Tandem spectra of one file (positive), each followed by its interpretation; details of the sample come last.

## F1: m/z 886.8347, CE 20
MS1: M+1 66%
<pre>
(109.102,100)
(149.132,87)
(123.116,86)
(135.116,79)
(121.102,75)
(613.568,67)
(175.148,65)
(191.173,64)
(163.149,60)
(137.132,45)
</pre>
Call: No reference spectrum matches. Formula: undetermined. By mass alone: 137.132 C10H17+, 109.102 C8H13+. Retention 627 s.

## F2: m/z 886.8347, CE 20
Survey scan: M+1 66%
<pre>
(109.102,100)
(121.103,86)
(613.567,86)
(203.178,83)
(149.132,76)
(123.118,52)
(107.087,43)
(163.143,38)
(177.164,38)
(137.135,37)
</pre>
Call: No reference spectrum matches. Formula: undetermined. By mass alone: 149.132 C11H17+. Retention 627 s.

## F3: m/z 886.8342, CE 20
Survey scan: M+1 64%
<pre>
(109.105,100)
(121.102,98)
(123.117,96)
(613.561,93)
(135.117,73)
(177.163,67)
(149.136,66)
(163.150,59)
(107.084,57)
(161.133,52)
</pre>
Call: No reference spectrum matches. Formula: undetermined. By mass alone: 135.117 C10H15+. Retention 628 s.

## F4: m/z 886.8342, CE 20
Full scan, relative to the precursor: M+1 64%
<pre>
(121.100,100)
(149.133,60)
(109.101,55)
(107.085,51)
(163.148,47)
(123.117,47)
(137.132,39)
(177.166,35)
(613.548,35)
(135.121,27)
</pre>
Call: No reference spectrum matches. Formula: undetermined. By mass alone: 163.148 C12H19+, 149.133 C11H17+, 137.132 C10H17+, 123.117 C9H15+, 109.101 C8H13+. Retention 628 s.

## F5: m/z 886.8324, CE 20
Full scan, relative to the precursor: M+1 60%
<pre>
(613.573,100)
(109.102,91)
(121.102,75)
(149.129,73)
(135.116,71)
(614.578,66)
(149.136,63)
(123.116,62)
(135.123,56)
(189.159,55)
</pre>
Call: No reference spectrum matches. Formula: undetermined. By mass alone: 149.129 C6H17N2O2+. Retention 628 s.

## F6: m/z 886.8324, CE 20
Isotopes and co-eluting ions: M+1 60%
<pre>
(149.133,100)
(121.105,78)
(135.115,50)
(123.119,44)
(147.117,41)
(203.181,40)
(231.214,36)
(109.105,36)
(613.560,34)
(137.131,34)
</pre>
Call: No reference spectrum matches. Formula: undetermined. By mass alone: 149.133 C11H17+, 147.117 C11H15+. Retention 628 s.

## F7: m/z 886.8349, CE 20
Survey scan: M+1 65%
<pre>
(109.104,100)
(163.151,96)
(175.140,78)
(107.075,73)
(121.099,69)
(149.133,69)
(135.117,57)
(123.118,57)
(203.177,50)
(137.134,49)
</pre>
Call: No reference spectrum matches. Formula: undetermined. By mass alone: 135.117 C10H15+. Retention 629 s.

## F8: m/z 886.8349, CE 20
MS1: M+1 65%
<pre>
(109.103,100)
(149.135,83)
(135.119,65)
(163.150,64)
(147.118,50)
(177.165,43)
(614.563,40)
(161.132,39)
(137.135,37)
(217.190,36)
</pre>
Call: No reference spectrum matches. Formula: undetermined. By mass alone: 161.132 C12H17+. Retention 629 s.

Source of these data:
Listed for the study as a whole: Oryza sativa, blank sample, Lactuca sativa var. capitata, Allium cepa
Mass spectrometer: Waters Xevo G2 Q-Tof
Sample: tissue: leaf, stem; organism: Allium fistulosum; cultivar: White star
Project: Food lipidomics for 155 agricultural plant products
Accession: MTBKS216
